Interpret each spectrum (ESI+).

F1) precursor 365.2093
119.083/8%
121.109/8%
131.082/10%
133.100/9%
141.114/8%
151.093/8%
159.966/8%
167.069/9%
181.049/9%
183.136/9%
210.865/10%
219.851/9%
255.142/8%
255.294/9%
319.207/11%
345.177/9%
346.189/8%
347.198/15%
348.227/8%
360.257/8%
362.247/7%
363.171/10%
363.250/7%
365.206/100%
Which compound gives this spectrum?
Tentative composition C22H30NaO3+. This ion alone may not settle the call. Retention 267 s.

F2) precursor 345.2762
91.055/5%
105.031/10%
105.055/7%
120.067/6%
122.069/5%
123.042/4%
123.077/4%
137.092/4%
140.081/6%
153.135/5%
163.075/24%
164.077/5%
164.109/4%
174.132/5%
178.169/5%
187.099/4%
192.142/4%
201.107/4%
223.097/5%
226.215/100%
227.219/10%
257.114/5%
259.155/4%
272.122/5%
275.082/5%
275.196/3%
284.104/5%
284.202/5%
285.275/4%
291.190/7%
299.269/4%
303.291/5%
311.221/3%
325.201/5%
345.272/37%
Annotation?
Tentative composition C18H37N2O4+. Retention 272 s.
Assigned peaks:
- 345.272 precursor
- 226.215 C14H28NO+
- 163.075 C10H11O2+
- 137.092 C4H13N2O3+
- 123.077 C3H11N2O3+
- 123.042 C7H7O2+
- 105.055 C4H9O3+
- 105.031 C7H5O+
- 91.055 C7H7+
Candidates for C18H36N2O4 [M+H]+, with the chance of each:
- CCCCCCCCCCCC(=O)NCCN(CCO)CC(=O)O 0.46
- none of these 0.54

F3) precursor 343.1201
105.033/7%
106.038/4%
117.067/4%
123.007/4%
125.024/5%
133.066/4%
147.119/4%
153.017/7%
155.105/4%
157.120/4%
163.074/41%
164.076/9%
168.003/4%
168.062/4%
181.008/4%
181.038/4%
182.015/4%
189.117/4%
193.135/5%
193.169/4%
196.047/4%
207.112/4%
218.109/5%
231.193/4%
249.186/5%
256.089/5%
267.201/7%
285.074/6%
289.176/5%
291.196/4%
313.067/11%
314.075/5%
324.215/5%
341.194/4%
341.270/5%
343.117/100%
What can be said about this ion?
Tentatively 6-Demethoxytangeretin, COc1ccc(-c2cc(=O)c3c(OC)cc(OC)c(OC)c3o2)cc1 or a related isomer (C19H18O6, [M+H]+). This scan alone may not settle the call. Retention 266 s.
Assigned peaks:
- 343.117 precursor
- 313.067 C17H13O6+
- 285.074 C16H13O5+
- 163.074 C10H11O2+
- 153.017 C7H5O4+
- 133.066 C9H9O+
- 125.024 C6H5O3+
- 105.033 C7H5O+
Candidates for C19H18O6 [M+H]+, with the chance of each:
- 6-Demethoxytangeretin, COc1ccc(-c2cc(=O)c3c(OC)cc(OC)c(OC)c3o2)cc1 0.29
- Scutellarein tetramethyl ether, COc1ccc(-c2cc(=O)c3c(OC)c(OC)c(OC)cc3o2)cc1 0.03
- 6,7,8-trimethoxy-2-(4-methoxyphenyl)chromen-4-one, COc1ccc(-c2cc(=O)c3cc(OC)c(OC)c(OC)c3o2)cc1 0.03
- none of these 0.65

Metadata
Source: Homo sapiens
MS platform: maXis
Preparation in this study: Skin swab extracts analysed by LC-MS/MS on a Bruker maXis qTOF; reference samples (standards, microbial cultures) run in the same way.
Material: skin swab
Data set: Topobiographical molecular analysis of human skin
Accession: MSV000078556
